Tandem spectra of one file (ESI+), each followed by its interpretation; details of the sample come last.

{"title": 1, "precursorMz": 381.2779, "productMz": [81.070, 95.085, 107.085, 109.101, 121.101, 122.060, 123.044, 123.116, 135.116, 137.132, 149.060, 149.132, 161.059, 162.091, 163.075, 175.075, 189.091, 381.279], "intensity": [17, 26, 13, 23, 11, 76, 60, 14, 10, 11, 9, 12, 19, 9, 20, 12, 10, 100], "label": ["C6H9+", "C7H11+", "C8H11+", "C8H13+", "C9H13+", "", "C7H7O2+", "C9H15+", "C10H15+", "C10H17+", "", "C11H17+", "C10H9O2+", "", "C10H11O2+", "C11H11O2+", "C12H13O2+ loss of C14H24", "precursor"]}
Composition C26H37O2+; not identified further. Eluted at 13.5 min.

{"title": 2, "precursorMz": 503.3986, "productMz": [227.117, 242.141, 243.148, 244.157, 255.149, 256.153, 257.164, 269.165, 270.168, 281.201, 282.204, 283.180, 284.183, 297.196, 298.204, 299.207, 447.337, 503.399], "intensity": [2, 3, 3, 9, 15, 2, 2, 19, 4, 15, 2, 11, 2, 4, 16, 3, 2, 100], "label": ["C14H15N2O+", "C15H18N2O+•", "C15H19N2O+", "C15H20N2O+•", "C16H19N2O+", "", "C16H21N2O+", "C17H21N2O+", "", "C19H25N2+", "", "C18H23N2O+", "", "C19H25N2O+", "C19H26N2O+•", "", "C30H43N2O+ loss of C4H8", "precursor"]}
Best ion formula, uncertain: C34H51N2O+. Eluted at 13.5 min.

{"title": 3, "precursorMz": 521.2535, "productMz": [301.075, 421.240, 439.214, 441.212, 448.226, 449.229, 462.241, 463.243, 477.265, 478.268, 479.271, 503.245, 504.247, 519.394, 521.255], "intensity": [2, 2, 5, 3, 15, 5, 3, 2, 59, 18, 3, 22, 8, 2, 100], "label": ["", "", "", "", "C31H30NO2+ loss of CH3N3O", "", "", "", "C31H33N4O+ loss of CO2", "", "", "C32H31N4O2+ loss of H2O", "", "", "precursor"]}
Likely formula C32H32N4O3 ([M+H]+, ion C32H33N4O3+). Eluted at 13.5 min.

{"title": 4, "precursorMz": 503.3983, "productMz": [242.141, 243.149, 244.156, 245.160, 255.149, 256.151, 257.164, 269.165, 270.168, 281.201, 282.204, 283.180, 284.184, 297.196, 298.204, 299.206, 447.338, 503.399], "intensity": [2, 3, 9, 2, 15, 2, 3, 20, 4, 15, 3, 11, 2, 4, 17, 3, 2, 100], "label": ["C15H18N2O+•", "C15H19N2O+", "C15H20N2O+•", "", "C16H19N2O+", "", "C16H21N2O+", "C17H21N2O+", "", "C19H25N2+", "", "C18H23N2O+", "", "C19H25N2O+", "C19H26N2O+•", "", "", "precursor"]}
Best ion formula, uncertain: C34H51N2O+. Eluted at 13.5 min.

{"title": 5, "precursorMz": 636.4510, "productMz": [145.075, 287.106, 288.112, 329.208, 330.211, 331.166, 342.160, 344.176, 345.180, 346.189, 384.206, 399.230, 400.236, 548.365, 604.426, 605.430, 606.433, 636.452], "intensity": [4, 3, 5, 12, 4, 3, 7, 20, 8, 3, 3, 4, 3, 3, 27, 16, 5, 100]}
Precursor loses CH4O to 604.426. Low-mass fragments fit 145.075 C9H9N2+. Eluted at 13.5 min.

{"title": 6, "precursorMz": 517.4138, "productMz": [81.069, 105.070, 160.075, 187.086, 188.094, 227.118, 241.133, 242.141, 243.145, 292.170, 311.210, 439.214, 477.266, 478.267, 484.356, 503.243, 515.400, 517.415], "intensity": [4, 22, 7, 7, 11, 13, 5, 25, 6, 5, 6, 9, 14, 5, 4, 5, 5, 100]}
Low-mass fragments fit 105.070 C8H9+, 81.069 C6H9+. Eluted at 13.6 min.

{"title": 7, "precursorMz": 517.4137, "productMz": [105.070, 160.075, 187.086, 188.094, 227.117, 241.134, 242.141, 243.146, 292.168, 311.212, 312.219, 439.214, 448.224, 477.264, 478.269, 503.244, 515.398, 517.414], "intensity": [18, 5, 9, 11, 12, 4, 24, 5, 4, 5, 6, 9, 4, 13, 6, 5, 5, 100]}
Low-mass fragments fit 105.070 C8H9+. Eluted at 13.6 min.

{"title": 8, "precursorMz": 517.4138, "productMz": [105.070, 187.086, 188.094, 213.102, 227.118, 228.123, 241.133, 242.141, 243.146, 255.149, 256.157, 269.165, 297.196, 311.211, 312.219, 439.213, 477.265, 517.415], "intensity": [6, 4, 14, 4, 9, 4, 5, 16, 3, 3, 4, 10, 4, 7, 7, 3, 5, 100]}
Candidate ion formulas, none certain: C35H53N2O+ (score 0.41, explains 77%). Low-mass fragments fit 105.070 C8H9+. Eluted at 13.6 min.

{"title": 9, "precursorMz": 381.2779, "productMz": [81.070, 95.085, 107.085, 109.101, 121.101, 122.060, 123.044, 123.117, 135.117, 137.132, 149.132, 161.059, 162.091, 163.075, 175.075, 189.091, 379.263, 381.279], "intensity": [22, 23, 16, 22, 10, 100, 50, 11, 12, 10, 13, 13, 10, 14, 10, 12, 9, 66], "label": ["C6H9+", "C7H11+", "C8H11+", "C8H13+", "C9H13+", "", "C7H7O2+", "C9H15+", "C10H15+", "C10H17+", "C11H17+", "C10H9O2+", "", "C10H11O2+", "C11H11O2+", "C12H13O2+ loss of C14H24", "", "precursor"]}
Composition C26H37O2+; not identified further. Class: Prenol lipids. Eluted at 13.7 min.

{"title": 10, "precursorMz": 381.2778, "productMz": [81.070, 93.070, 95.085, 107.085, 109.101, 121.101, 122.060, 123.044, 123.116, 135.117, 137.059, 149.132, 161.059, 163.075, 175.075, 189.091, 379.263, 381.279], "intensity": [24, 8, 28, 11, 20, 9, 100, 40, 11, 12, 8, 10, 12, 14, 8, 13, 10, 50], "label": ["C6H9+", "C7H9+", "C7H11+", "C8H11+", "C8H13+", "C9H13+", "", "C7H7O2+", "C9H15+", "C10H15+", "C8H9O2+", "C11H17+", "C10H9O2+", "C10H11O2+", "C11H11O2+", "C12H13O2+ loss of C14H24", "", "precursor"]}
Composition C26H37O2+; not identified further. Eluted at 13.7 min.

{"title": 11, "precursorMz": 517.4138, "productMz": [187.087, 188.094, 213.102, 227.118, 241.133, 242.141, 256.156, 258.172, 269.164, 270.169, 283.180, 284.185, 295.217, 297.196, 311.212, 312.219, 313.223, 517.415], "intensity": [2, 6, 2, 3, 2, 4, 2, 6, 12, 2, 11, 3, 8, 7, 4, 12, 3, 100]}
Candidate ion formulas, none certain: C35H53N2O+ (score 0.28, explains 85%). Eluted at 13.8 min.

{"title": 12, "precursorMz": 381.2781, "productMz": [81.070, 93.069, 95.086, 107.085, 109.101, 121.101, 122.060, 123.044, 123.117, 135.117, 137.059, 149.132, 161.060, 163.075, 163.148, 175.075, 189.091, 381.279], "intensity": [19, 11, 22, 13, 22, 14, 100, 74, 19, 13, 11, 18, 15, 16, 9, 11, 13, 54], "label": ["C6H9+", "C7H9+", "C7H11+", "C8H11+", "C8H13+", "C9H13+", "", "C7H7O2+", "C9H15+", "C10H15+", "C8H9O2+", "C11H17+", "C10H9O2+", "C10H11O2+", "C12H19+", "C11H11O2+", "C12H13O2+ loss of C14H24", "precursor"]}
Composition C26H37O2+; not identified further. Class: Prenol lipids. Eluted at 13.9 min.

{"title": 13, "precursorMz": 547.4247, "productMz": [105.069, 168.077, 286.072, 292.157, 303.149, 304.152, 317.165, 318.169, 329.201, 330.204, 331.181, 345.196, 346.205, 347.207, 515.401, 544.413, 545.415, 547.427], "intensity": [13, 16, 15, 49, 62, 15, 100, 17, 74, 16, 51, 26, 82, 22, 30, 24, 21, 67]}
Low-mass fragments fit 105.069 C8H9+. Eluted at 13.9 min.

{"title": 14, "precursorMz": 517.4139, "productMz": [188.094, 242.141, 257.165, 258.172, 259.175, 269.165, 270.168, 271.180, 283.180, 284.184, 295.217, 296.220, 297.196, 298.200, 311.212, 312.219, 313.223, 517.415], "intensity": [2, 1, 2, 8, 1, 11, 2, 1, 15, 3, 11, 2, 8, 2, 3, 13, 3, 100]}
Candidate ion formulas, none certain: C35H53N2O+ (score 0.29, explains 77%). Eluted at 13.9 min.

{"title": 15, "precursorMz": 381.2778, "productMz": [81.070, 95.085, 107.085, 109.101, 121.101, 122.060, 123.044, 123.117, 135.117, 137.132, 149.060, 149.132, 161.059, 163.075, 175.075, 177.091, 189.091, 381.279], "intensity": [20, 33, 20, 25, 19, 100, 73, 14, 15, 11, 11, 18, 21, 22, 12, 12, 14, 65], "label": ["C6H9+", "C7H11+", "C8H11+", "C8H13+", "C9H13+", "", "C7H7O2+", "C9H15+", "C10H15+", "C10H17+", "C9H9O2+", "C11H17+", "C10H9O2+", "C10H11O2+", "C11H11O2+", "C11H13O2+", "C12H13O2+ loss of C14H24", "precursor"]}
Composition C26H37O2+; not identified further. Eluted at 13.9 min.

{"title": 16, "precursorMz": 381.2780, "productMz": [81.070, 93.070, 95.085, 107.085, 109.101, 121.101, 122.060, 123.044, 123.116, 135.116, 137.132, 149.132, 161.059, 162.091, 163.075, 175.075, 189.091, 381.279], "intensity": [17, 11, 26, 16, 25, 15, 100, 69, 15, 15, 13, 16, 17, 9, 24, 11, 9, 71], "label": ["C6H9+", "C7H9+", "C7H11+", "C8H11+", "C8H13+", "C9H13+", "", "C7H7O2+", "C9H15+", "C10H15+", "C10H17+", "C11H17+", "C10H9O2+", "", "C10H11O2+", "C11H11O2+", "C12H13O2+ loss of C14H24", "precursor"]}
Composition C26H37O2+; not identified further. Class: Prenol lipids. Eluted at 13.9 min.

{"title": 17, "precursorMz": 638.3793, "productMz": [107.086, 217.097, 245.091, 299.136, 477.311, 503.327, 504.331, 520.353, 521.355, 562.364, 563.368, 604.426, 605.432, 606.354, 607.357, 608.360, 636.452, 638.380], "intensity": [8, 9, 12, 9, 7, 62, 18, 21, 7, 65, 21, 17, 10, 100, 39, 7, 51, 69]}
Precursor loses CH4O to 606.354. Low-mass fragments fit 107.086 C8H11+. Eluted at 13.9 min.

{"title": 18, "precursorMz": 381.2781, "productMz": [81.069, 93.070, 95.085, 107.085, 109.101, 121.101, 122.060, 123.044, 123.116, 135.116, 137.059, 137.132, 149.132, 161.059, 163.075, 175.075, 189.092, 381.278], "intensity": [20, 10, 28, 14, 25, 14, 100, 61, 21, 12, 10, 14, 15, 19, 21, 11, 12, 73], "label": ["C6H9+", "C7H9+", "C7H11+", "C8H11+", "C8H13+", "C9H13+", "", "C7H7O2+", "C9H15+", "C10H15+", "C8H9O2+", "C10H17+", "C11H17+", "C10H9O2+", "C10H11O2+", "C11H11O2+", "", "precursor"]}
Composition C26H37O2+; not identified further. Class: Prenol lipids. Eluted at 14.0 min.

{"title": 19, "precursorMz": 282.2784, "productMz": [69.070, 81.070, 83.086, 93.070, 95.085, 97.065, 97.101, 100.076, 109.101, 111.080, 111.116, 114.092, 121.101, 149.132, 247.242, 265.252, 266.255, 282.279], "intensity": [4, 5, 5, 4, 6, 4, 10, 4, 5, 5, 7, 5, 6, 5, 15, 19, 4, 100], "label": ["C5H9+", "C6H9+", "C6H11+ loss of C12H25NO", "C7H9+ loss of C11H27NO", "C7H11+ loss of C11H25NO", "C6H9O+ loss of C12H27N", "C7H13+ loss of C11H23NO", "C5H10NO+ loss of C13H26", "C8H13+ loss of C10H23NO", "C7H11O+ loss of C11H25N", "C8H15+ loss of C10H21NO", "C6H12NO+ loss of C12H24", "C9H13+ loss of C9H23NO", "C11H17+ loss of C7H19NO", "C18H31+ loss of H2O + NH3", "C18H33O+ loss of NH3", "", "precursor"]}
A weak lead: FA 18:1 amide, C18H35NO, [M+H]+. Eluted at 14.0 min.

{"title": 20, "precursorMz": 381.2783, "productMz": [81.070, 95.085, 107.085, 109.101, 121.100, 122.060, 123.044, 123.117, 135.117, 137.059, 137.133, 149.132, 161.060, 162.091, 163.075, 175.075, 189.090, 381.279], "intensity": [19, 32, 14, 27, 13, 100, 57, 16, 12, 11, 11, 14, 19, 13, 21, 10, 12, 80], "label": ["C6H9+", "C7H11+", "C8H11+", "C8H13+", "C9H13+", "", "C7H7O2+", "C9H15+", "C10H15+", "C8H9O2+", "C10H17+", "C11H17+", "C10H9O2+", "", "C10H11O2+", "C11H11O2+", "C12H13O2+ loss of C14H24", "precursor"]}
Composition C26H37O2+; not identified further. Class: Prenol lipids. Eluted at 14.0 min.

{"title": 21, "precursorMz": 485.3260, "productMz": [81.070, 95.085, 105.070, 107.085, 109.101, 121.101, 135.044, 135.116, 149.132, 203.179, 222.075, 226.123, 311.200, 393.279, 394.283, 452.316, 482.363, 485.328], "intensity": [11, 15, 38, 11, 11, 9, 16, 9, 8, 7, 6, 21, 7, 100, 26, 8, 7, 7], "label": ["C6H9+", "C7H11+", "C8H9+", "C8H11+", "C8H13+", "C9H13+", "C8H7O2+", "C10H15+", "C11H17+", "C15H23+", "", "", "C21H27O2+ loss of C9H18O3", "C27H37O2+ loss of C3H8O3", "", "", "", "precursor"]}
Likely formula C30H44O5 ([M+H]+, ion C30H45O5+). Eluted at 14.0 min.

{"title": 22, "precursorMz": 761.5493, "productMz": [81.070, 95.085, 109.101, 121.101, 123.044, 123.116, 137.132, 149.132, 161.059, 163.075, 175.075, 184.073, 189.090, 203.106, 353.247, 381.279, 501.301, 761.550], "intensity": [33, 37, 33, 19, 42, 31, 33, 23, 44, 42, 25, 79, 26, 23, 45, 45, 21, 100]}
Possibly a dimer of the ion at 381.279. Low-mass fragments fit 149.132 C11H17+, 137.132 C10H17+, 123.116 C9H15+, 123.044 C7H7O2+, 121.101 C9H13+, 109.101 C8H13+, 95.085 C7H11+, 81.070 C6H9+. Eluted at 14.1 min.

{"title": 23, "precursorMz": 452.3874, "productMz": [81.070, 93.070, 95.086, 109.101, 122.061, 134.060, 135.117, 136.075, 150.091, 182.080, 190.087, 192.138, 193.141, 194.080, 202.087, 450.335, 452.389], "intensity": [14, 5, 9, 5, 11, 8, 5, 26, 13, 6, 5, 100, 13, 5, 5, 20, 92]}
Candidate ion formulas, none certain: C31H50NO+ (score 0.63, explains 63%). The first would be C31H49NO as [M+H]+. Under C31H50NO+: fragments: 192.138 C12H18NO+, 150.091 C9H12NO+, 136.075 C8H10NO+, 135.117 C10H15+, 134.060 C8H8NO+, 122.061 C7H8NO+, 109.101 C8H13+, 95.086 C7H11+, 93.070 C7H9+, 81.070 C6H9+. Eluted at 14.3 min.

{"title": 24, "precursorMz": 454.3300, "productMz": [69.070, 81.070, 93.069, 95.085, 109.101, 122.060, 134.060, 135.117, 136.075, 150.091, 152.070, 164.071, 182.082, 192.138, 193.141, 194.081, 452.389, 454.332], "intensity": [6, 18, 5, 14, 7, 11, 9, 7, 29, 13, 5, 6, 11, 91, 13, 17, 60, 100], "label": ["C5H9+", "C6H9+", "C7H9+", "C7H11+", "C8H13+", "C7H8NO+", "C8H8NO+", "C10H15+", "C8H10NO+", "C9H12NO+", "C8H10NO2+", "C9H10NO2+", "", "C12H18NO+", "", "C10H12NO3+", "", "precursor"]}
Likely formula C29H43NO3 ([M+H]+, ion C29H44NO3+). Eluted at 14.3 min.
Chance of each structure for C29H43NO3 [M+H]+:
- COC(=O)c1ccc(OC)c(N(CC=C(C)CCC=C(C)C)CC=C(C)CCC=C(C)C)c1, p=0.10
- something else, p=0.90

{"title": 25, "precursorMz": 454.3304, "productMz": [69.069, 81.070, 95.085, 122.060, 134.059, 136.076, 150.091, 151.062, 152.070, 164.070, 178.085, 181.073, 182.082, 192.138, 193.141, 194.081, 452.389, 454.331], "intensity": [5, 13, 9, 5, 6, 16, 7, 5, 9, 4, 4, 4, 6, 44, 6, 19, 30, 100], "label": ["C5H9+", "C6H9+", "C7H11+", "C7H8NO+", "C8H8NO+", "C8H10NO+", "C9H12NO+", "C8H9NO2+•", "C8H10NO2+", "C9H10NO2+", "C10H12NO2+", "", "C9H12NO3+", "C12H18NO+", "", "C10H12NO3+", "", "precursor"]}
Likely formula C29H43NO3 ([M+H]+, ion C29H44NO3+). Eluted at 14.3 min.
Chance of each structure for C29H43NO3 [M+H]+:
- COC(=O)c1ccc(OC)c(N(CC=C(C)CCC=C(C)C)CC=C(C)CCC=C(C)C)c1, p=0.10
- something else, p=0.90

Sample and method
Sample origin: Ircinia (sponge)
Sample metadata: material: frozen sponge tissue; method: C18 reversed phase, positive ESI, Bruker ImpactII Qq-TOF; extract: dichloromethane-methanol (1:1); setting: Solomon Islands
Dataset: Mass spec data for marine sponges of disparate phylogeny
